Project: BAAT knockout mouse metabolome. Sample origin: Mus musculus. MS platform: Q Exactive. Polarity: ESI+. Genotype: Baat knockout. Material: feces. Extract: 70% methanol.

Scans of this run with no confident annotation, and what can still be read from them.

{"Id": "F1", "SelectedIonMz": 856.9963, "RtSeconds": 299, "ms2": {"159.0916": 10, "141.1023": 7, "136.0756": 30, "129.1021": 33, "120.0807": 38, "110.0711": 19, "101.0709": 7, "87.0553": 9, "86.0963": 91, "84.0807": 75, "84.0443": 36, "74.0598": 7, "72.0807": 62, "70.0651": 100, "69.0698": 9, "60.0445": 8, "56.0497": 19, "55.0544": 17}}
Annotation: Small ions: 159.0916 C10H11N2+, 141.1023 C7H13N2O+, 136.0756 C8H10NO+, 129.1021 C6H13N2O+, 120.0807 C8H10N+, 110.0711 C5H8N3+, 101.0709 C4H9N2O+, 87.0553 C3H7N2O+, 86.0963 C5H12N+, 84.0807 C5H10N+, 84.0443 C4H6NO+, 74.0598 C3H8NO+, 72.0807 C4H10N+, 70.0651 C4H8N+, 69.0698 C5H9+, 60.0445 C2H6NO+, 56.0497 C3H6N+, 55.0544 C4H7+. No confident formula. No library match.

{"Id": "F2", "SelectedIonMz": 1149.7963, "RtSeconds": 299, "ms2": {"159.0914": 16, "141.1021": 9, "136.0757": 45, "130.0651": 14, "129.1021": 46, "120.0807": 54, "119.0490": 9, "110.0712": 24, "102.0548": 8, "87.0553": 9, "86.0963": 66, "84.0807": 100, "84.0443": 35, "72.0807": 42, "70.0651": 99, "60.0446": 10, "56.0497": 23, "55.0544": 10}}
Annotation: Small ions: 159.0914 C10H11N2+, 141.1021 C7H13N2O+, 136.0757 C8H10NO+, 130.0651 C9H8N+, 129.1021 C6H13N2O+, 120.0807 C8H10N+, 110.0712 C5H8N3+, 102.0548 C4H8NO2+, 87.0553 C3H7N2O+, 86.0963 C5H12N+, 84.0807 C5H10N+, 84.0443 C4H6NO+, 72.0807 C4H10N+, 70.0651 C4H8N+, 60.0446 C2H6NO+, 56.0497 C3H6N+, 55.0544 C4H7+. No confident formula. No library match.

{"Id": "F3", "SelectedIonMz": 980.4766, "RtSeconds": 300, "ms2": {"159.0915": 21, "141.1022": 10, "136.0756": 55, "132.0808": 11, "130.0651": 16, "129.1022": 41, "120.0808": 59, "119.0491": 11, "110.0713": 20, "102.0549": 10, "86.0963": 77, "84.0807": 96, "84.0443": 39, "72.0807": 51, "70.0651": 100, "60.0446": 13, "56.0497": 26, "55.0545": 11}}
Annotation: Small ions: 159.0915 C10H11N2+, 141.1022 C7H13N2O+, 136.0756 C8H10NO+, 132.0808 C9H10N+, 130.0651 C9H8N+, 129.1022 C6H13N2O+, 120.0808 C8H10N+, 110.0713 C5H8N3+, 102.0549 C4H8NO2+, 86.0963 C5H12N+, 84.0807 C5H10N+, 84.0443 C4H6NO+, 72.0807 C4H10N+, 70.0651 C4H8N+, 60.0446 C2H6NO+, 56.0497 C3H6N+, 55.0545 C4H7+. No confident formula. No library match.

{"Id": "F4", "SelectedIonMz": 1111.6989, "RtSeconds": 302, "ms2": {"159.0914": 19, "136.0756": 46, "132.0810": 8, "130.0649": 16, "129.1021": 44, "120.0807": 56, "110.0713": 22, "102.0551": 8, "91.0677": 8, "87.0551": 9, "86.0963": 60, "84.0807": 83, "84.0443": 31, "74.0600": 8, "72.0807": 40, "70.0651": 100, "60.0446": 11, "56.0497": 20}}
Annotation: Small ions: 159.0914 C10H11N2+, 136.0756 C8H10NO+, 132.0810 C9H10N+, 130.0649 C9H8N+, 129.1021 C6H13N2O+, 120.0807 C8H10N+, 110.0713 C5H8N3+, 102.0551 C4H8NO2+, 87.0551 C3H7N2O+, 86.0963 C5H12N+, 84.0807 C5H10N+, 84.0443 C4H6NO+, 74.0600 C3H8NO+, 72.0807 C4H10N+, 70.0651 C4H8N+, 60.0446 C2H6NO+, 56.0497 C3H6N+. No confident formula. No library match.

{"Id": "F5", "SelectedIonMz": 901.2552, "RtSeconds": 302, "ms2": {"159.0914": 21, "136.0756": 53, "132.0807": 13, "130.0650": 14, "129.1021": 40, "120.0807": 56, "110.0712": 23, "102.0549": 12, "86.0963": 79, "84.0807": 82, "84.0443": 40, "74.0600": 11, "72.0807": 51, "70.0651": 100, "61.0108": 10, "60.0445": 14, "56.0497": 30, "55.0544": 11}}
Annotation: Small ions: 159.0914 C10H11N2+, 136.0756 C8H10NO+, 132.0807 C9H10N+, 130.0650 C9H8N+, 129.1021 C6H13N2O+, 120.0807 C8H10N+, 110.0712 C5H8N3+, 102.0549 C4H8NO2+, 86.0963 C5H12N+, 84.0807 C5H10N+, 84.0443 C4H6NO+, 74.0600 C3H8NO+, 72.0807 C4H10N+, 70.0651 C4H8N+, 60.0445 C2H6NO+, 56.0497 C3H6N+, 55.0544 C4H7+. No confident formula. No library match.

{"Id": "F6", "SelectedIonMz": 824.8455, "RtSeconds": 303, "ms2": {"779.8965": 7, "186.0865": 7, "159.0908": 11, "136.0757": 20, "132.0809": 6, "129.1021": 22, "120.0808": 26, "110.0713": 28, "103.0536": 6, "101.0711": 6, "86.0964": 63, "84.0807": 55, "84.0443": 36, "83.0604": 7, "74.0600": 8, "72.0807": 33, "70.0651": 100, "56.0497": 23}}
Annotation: Small ions: 136.0757 C8H10NO+, 132.0809 C9H10N+, 129.1021 C6H13N2O+, 120.0808 C8H10N+, 110.0713 C5H8N3+, 103.0536 C8H7+, 101.0711 C4H9N2O+, 86.0964 C5H12N+, 84.0807 C5H10N+, 84.0443 C4H6NO+, 83.0604 C4H7N2+, 74.0600 C3H8NO+, 72.0807 C4H10N+, 70.0651 C4H8N+, 56.0497 C3H6N+. No confident formula. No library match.

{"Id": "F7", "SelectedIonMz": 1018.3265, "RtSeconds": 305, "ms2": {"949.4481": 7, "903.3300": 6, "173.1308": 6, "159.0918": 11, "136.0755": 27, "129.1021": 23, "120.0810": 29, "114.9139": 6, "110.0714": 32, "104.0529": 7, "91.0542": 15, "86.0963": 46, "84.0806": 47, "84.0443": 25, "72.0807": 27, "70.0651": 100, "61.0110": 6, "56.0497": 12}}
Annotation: Small ions: 159.0918 C10H11N2+, 136.0755 C8H10NO+, 129.1021 C6H13N2O+, 120.0810 C8H10N+, 110.0714 C5H8N3+, 91.0542 C7H7+, 86.0963 C5H12N+, 84.0806 C5H10N+, 84.0443 C4H6NO+, 72.0807 C4H10N+, 70.0651 C4H8N+, 56.0497 C3H6N+. No confident formula. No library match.

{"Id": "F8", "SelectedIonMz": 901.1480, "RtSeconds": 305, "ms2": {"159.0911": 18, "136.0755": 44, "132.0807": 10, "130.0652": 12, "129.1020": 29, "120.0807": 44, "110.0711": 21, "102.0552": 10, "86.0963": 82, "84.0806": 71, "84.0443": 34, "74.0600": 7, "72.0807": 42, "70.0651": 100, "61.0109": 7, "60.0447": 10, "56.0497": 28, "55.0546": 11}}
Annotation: Small ions: 159.0911 C10H11N2+, 136.0755 C8H10NO+, 132.0807 C9H10N+, 130.0652 C9H8N+, 129.1020 C6H13N2O+, 120.0807 C8H10N+, 110.0711 C5H8N3+, 102.0552 C4H8NO2+, 86.0963 C5H12N+, 84.0806 C5H10N+, 84.0443 C4H6NO+, 74.0600 C3H8NO+, 72.0807 C4H10N+, 70.0651 C4H8N+, 60.0447 C2H6NO+, 56.0497 C3H6N+, 55.0546 C4H7+. No confident formula. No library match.

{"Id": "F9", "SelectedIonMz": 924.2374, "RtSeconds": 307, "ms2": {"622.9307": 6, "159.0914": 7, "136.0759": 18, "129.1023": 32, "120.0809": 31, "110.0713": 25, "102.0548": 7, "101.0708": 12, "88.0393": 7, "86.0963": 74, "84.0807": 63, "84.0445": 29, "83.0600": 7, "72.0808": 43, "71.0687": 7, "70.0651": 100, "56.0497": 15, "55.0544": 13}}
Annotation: Small ions: 159.0914 C10H11N2+, 136.0759 C8H10NO+, 129.1023 C6H13N2O+, 120.0809 C8H10N+, 110.0713 C5H8N3+, 102.0548 C4H8NO2+, 101.0708 C4H9N2O+, 88.0393 C3H6NO2+, 86.0963 C5H12N+, 84.0807 C5H10N+, 84.0445 C4H6NO+, 83.0600 C4H7N2+, 72.0808 C4H10N+, 70.0651 C4H8N+, 56.0497 C3H6N+, 55.0544 C4H7+. No confident formula. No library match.

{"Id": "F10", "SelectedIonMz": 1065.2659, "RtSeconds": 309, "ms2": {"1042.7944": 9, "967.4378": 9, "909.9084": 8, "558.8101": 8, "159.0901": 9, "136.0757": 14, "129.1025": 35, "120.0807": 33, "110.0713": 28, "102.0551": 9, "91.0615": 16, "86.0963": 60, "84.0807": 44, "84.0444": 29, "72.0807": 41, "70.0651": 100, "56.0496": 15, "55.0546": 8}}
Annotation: Small ions: 136.0757 C8H10NO+, 129.1025 C6H13N2O+, 120.0807 C8H10N+, 110.0713 C5H8N3+, 102.0551 C4H8NO2+, 86.0963 C5H12N+, 84.0807 C5H10N+, 84.0444 C4H6NO+, 72.0807 C4H10N+, 70.0651 C4H8N+, 56.0496 C3H6N+, 55.0546 C4H7+. No confident formula. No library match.

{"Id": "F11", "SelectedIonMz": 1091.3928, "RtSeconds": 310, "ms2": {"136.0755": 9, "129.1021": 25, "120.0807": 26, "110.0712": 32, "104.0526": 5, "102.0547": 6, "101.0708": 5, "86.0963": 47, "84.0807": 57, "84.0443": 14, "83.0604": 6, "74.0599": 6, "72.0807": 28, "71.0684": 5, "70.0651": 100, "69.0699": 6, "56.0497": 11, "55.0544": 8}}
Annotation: Small ions: 136.0755 C8H10NO+, 129.1021 C6H13N2O+, 120.0807 C8H10N+, 110.0712 C5H8N3+, 102.0547 C4H8NO2+, 101.0708 C4H9N2O+, 86.0963 C5H12N+, 84.0807 C5H10N+, 84.0443 C4H6NO+, 83.0604 C4H7N2+, 74.0599 C3H8NO+, 72.0807 C4H10N+, 70.0651 C4H8N+, 69.0699 C5H9+, 56.0497 C3H6N+, 55.0544 C4H7+. No confident formula. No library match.

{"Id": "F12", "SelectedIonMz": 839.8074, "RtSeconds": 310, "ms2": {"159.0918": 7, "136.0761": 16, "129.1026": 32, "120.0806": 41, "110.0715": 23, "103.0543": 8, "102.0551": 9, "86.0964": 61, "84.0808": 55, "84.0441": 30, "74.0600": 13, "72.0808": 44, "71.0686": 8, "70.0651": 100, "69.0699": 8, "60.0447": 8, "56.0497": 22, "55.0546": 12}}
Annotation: Small ions: 159.0918 C10H11N2+, 136.0761 C8H10NO+, 129.1026 C6H13N2O+, 120.0806 C8H10N+, 110.0715 C5H8N3+, 103.0543 C8H7+, 102.0551 C4H8NO2+, 86.0964 C5H12N+, 84.0808 C5H10N+, 84.0441 C4H6NO+, 74.0600 C3H8NO+, 72.0808 C4H10N+, 70.0651 C4H8N+, 69.0699 C5H9+, 60.0447 C2H6NO+, 56.0497 C3H6N+, 55.0546 C4H7+. No confident formula. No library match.

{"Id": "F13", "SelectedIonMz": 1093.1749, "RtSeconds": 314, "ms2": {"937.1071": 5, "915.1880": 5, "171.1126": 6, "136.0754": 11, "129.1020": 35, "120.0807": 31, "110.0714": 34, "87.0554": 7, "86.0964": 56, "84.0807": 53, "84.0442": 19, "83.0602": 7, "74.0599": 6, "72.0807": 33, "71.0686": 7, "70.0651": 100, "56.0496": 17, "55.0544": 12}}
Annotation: Small ions: 171.1126 C8H15N2O2+, 136.0754 C8H10NO+, 129.1020 C6H13N2O+, 120.0807 C8H10N+, 110.0714 C5H8N3+, 87.0554 C3H7N2O+, 86.0964 C5H12N+, 84.0807 C5H10N+, 84.0442 C4H6NO+, 83.0602 C4H7N2+, 74.0599 C3H8NO+, 72.0807 C4H10N+, 70.0651 C4H8N+, 56.0496 C3H6N+, 55.0544 C4H7+. No confident formula. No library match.

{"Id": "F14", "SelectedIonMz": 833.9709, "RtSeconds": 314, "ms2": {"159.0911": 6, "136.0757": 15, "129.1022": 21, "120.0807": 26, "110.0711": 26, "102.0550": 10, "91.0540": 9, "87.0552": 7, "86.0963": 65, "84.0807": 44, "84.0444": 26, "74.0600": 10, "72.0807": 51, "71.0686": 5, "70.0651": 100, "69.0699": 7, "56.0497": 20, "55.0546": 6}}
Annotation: Small ions: 159.0911 C10H11N2+, 136.0757 C8H10NO+, 129.1022 C6H13N2O+, 120.0807 C8H10N+, 110.0711 C5H8N3+, 102.0550 C4H8NO2+, 91.0540 C7H7+, 87.0552 C3H7N2O+, 86.0963 C5H12N+, 84.0807 C5H10N+, 84.0444 C4H6NO+, 74.0600 C3H8NO+, 72.0807 C4H10N+, 70.0651 C4H8N+, 69.0699 C5H9+, 56.0497 C3H6N+, 55.0546 C4H7+. No confident formula. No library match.

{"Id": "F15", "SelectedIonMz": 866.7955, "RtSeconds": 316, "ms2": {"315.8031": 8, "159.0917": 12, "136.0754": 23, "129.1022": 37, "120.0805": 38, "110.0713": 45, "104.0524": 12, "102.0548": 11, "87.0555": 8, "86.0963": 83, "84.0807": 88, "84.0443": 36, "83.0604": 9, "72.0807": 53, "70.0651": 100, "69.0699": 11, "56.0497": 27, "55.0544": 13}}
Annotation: Small ions: 159.0917 C10H11N2+, 136.0754 C8H10NO+, 129.1022 C6H13N2O+, 120.0805 C8H10N+, 110.0713 C5H8N3+, 102.0548 C4H8NO2+, 87.0555 C3H7N2O+, 86.0963 C5H12N+, 84.0807 C5H10N+, 84.0443 C4H6NO+, 83.0604 C4H7N2+, 72.0807 C4H10N+, 70.0651 C4H8N+, 69.0699 C5H9+, 56.0497 C3H6N+, 55.0544 C4H7+. No confident formula. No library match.

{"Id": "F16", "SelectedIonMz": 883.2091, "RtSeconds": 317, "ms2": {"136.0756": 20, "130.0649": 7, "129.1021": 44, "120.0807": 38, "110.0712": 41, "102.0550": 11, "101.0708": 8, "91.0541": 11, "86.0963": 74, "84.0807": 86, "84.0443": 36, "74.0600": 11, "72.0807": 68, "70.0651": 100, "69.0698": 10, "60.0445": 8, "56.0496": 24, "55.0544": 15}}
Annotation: Small ions: 136.0756 C8H10NO+, 130.0649 C9H8N+, 129.1021 C6H13N2O+, 120.0807 C8H10N+, 110.0712 C5H8N3+, 102.0550 C4H8NO2+, 101.0708 C4H9N2O+, 91.0541 C7H7+, 86.0963 C5H12N+, 84.0807 C5H10N+, 84.0443 C4H6NO+, 74.0600 C3H8NO+, 72.0807 C4H10N+, 70.0651 C4H8N+, 69.0698 C5H9+, 60.0445 C2H6NO+, 56.0496 C3H6N+, 55.0544 C4H7+. No confident formula. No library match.

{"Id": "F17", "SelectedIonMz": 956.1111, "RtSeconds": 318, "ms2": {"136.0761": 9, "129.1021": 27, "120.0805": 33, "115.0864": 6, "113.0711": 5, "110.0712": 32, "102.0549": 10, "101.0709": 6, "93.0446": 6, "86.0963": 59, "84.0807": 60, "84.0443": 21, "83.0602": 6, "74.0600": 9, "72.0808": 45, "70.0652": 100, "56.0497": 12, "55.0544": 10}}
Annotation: Small ions: 136.0761 C8H10NO+, 129.1021 C6H13N2O+, 120.0805 C8H10N+, 115.0864 C5H11N2O+, 113.0711 C5H9N2O+, 110.0712 C5H8N3+, 102.0549 C4H8NO2+, 101.0709 C4H9N2O+, 93.0446 C5H5N2+, 86.0963 C5H12N+, 84.0807 C5H10N+, 84.0443 C4H6NO+, 83.0602 C4H7N2+, 74.0600 C3H8NO+, 72.0808 C4H10N+, 70.0652 C4H8N+, 56.0497 C3H6N+, 55.0544 C4H7+. No confident formula. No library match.

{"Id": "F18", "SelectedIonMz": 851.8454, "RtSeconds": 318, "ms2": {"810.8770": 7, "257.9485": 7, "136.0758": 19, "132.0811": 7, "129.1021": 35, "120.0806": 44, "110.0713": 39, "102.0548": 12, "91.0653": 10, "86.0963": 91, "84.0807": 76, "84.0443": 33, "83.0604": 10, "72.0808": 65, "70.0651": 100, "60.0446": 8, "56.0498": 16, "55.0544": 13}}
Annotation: Small ions: 136.0758 C8H10NO+, 132.0811 C9H10N+, 129.1021 C6H13N2O+, 120.0806 C8H10N+, 110.0713 C5H8N3+, 102.0548 C4H8NO2+, 86.0963 C5H12N+, 84.0807 C5H10N+, 84.0443 C4H6NO+, 83.0604 C4H7N2+, 72.0808 C4H10N+, 70.0651 C4H8N+, 60.0446 C2H6NO+, 56.0498 C3H6N+, 55.0544 C4H7+. No confident formula. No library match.

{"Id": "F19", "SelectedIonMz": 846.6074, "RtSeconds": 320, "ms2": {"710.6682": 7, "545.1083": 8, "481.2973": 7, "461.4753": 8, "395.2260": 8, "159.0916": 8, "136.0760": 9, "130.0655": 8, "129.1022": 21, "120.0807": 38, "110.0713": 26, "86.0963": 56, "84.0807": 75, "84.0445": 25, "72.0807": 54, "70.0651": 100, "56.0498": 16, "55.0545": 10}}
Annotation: Small ions: 159.0916 C10H11N2+, 136.0760 C8H10NO+, 130.0655 C9H8N+, 129.1022 C6H13N2O+, 120.0807 C8H10N+, 110.0713 C5H8N3+, 86.0963 C5H12N+, 84.0807 C5H10N+, 84.0445 C4H6NO+, 72.0807 C4H10N+, 70.0651 C4H8N+, 56.0498 C3H6N+, 55.0545 C4H7+. No confident formula. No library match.

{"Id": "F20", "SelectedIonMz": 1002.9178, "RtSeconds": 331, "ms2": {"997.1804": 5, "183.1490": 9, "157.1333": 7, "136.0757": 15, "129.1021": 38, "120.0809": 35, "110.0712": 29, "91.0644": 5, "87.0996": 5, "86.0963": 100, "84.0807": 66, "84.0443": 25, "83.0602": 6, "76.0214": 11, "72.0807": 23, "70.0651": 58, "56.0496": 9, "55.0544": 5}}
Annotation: Small ions: 157.1333 C8H17N2O+, 136.0757 C8H10NO+, 129.1021 C6H13N2O+, 120.0809 C8H10N+, 110.0712 C5H8N3+, 86.0963 C5H12N+, 84.0807 C5H10N+, 84.0443 C4H6NO+, 83.0602 C4H7N2+, 72.0807 C4H10N+, 70.0651 C4H8N+, 56.0496 C3H6N+, 55.0544 C4H7+. No confident formula. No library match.

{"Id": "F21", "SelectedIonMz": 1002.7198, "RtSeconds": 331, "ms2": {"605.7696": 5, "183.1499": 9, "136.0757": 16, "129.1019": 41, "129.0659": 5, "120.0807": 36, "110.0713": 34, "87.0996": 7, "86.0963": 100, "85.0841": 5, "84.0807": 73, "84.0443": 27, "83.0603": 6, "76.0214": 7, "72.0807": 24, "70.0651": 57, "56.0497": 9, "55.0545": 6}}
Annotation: Small ions: 136.0757 C8H10NO+, 129.1019 C6H13N2O+, 120.0807 C8H10N+, 110.0713 C5H8N3+, 86.0963 C5H12N+, 84.0807 C5H10N+, 84.0443 C4H6NO+, 83.0603 C4H7N2+, 72.0807 C4H10N+, 70.0651 C4H8N+, 56.0497 C3H6N+, 55.0545 C4H7+. No confident formula. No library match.

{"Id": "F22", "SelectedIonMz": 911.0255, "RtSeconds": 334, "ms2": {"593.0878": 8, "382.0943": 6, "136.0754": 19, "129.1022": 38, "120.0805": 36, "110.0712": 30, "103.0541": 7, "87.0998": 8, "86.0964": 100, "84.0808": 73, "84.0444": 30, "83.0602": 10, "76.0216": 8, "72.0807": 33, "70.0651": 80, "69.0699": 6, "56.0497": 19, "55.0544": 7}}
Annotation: Small ions: 136.0754 C8H10NO+, 129.1022 C6H13N2O+, 120.0805 C8H10N+, 110.0712 C5H8N3+, 103.0541 C8H7+, 86.0964 C5H12N+, 84.0808 C5H10N+, 84.0444 C4H6NO+, 83.0602 C4H7N2+, 72.0807 C4H10N+, 70.0651 C4H8N+, 69.0699 C5H9+, 56.0497 C3H6N+, 55.0544 C4H7+. No confident formula. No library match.

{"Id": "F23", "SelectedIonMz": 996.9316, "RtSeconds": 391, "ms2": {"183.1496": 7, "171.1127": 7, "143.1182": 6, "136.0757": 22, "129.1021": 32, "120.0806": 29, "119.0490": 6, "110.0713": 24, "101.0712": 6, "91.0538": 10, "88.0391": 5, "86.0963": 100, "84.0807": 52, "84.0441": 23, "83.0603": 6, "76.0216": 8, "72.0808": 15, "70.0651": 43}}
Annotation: Small ions: 171.1127 C8H15N2O2+, 143.1182 C7H15N2O+, 136.0757 C8H10NO+, 129.1021 C6H13N2O+, 120.0806 C8H10N+, 110.0713 C5H8N3+, 101.0712 C4H9N2O+, 91.0538 C7H7+, 88.0391 C3H6NO2+, 86.0963 C5H12N+, 84.0807 C5H10N+, 84.0441 C4H6NO+, 83.0603 C4H7N2+, 72.0808 C4H10N+, 70.0651 C4H8N+. No confident formula. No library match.

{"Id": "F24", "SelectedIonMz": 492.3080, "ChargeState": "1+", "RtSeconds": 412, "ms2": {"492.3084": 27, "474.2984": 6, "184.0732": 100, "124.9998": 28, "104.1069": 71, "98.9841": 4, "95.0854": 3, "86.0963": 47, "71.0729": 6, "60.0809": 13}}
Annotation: Tentatively the lipid LPC 16:2 (C24H46NO7P, [M+H]+). Estimated probability 0.66.
Peak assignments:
60.0809 = C3H10N+
86.0963 = C5H12N+
98.9841 = H4O4P+
104.1069 = C5H14NO+
124.9998 = C2H6O4P+
184.0732 = C5H15NO4P+
474.2984 = C24H45NO6P+ loss of H2O
492.3084 = precursor

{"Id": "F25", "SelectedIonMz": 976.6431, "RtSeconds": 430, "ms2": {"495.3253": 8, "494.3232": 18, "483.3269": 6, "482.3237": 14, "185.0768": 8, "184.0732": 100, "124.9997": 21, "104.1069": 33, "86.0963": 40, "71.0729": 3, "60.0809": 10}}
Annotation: Small ions: 104.1069 C5H14NO+, 86.0963 C5H12N+, 60.0809 C3H10N+. No confident formula. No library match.

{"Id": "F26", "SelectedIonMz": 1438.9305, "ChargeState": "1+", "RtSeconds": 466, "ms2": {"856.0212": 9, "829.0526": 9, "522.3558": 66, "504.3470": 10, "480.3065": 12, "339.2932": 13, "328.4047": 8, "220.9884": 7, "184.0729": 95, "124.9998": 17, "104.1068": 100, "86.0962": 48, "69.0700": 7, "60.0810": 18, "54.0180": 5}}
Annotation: Small ions: 104.1068 C5H14NO+, 86.0962 C5H12N+, 69.0700 C5H9+, 60.0810 C3H10N+. No confident formula. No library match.

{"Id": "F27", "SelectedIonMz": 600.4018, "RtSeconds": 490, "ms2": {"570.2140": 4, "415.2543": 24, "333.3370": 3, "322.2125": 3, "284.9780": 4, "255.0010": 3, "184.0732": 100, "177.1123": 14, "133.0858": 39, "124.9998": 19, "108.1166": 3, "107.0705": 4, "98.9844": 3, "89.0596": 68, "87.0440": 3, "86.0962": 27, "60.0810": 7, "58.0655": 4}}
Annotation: Tentatively the lipid LPC 24:4 (C32H58NO7P, [M+H]+). A better scan would help confirm this. Estimated probability 0.64.
Peak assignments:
60.0810 = C3H10N+
86.0962 = C5H12N+
124.9998 = C2H6O4P+
184.0732 = C5H15NO4P+
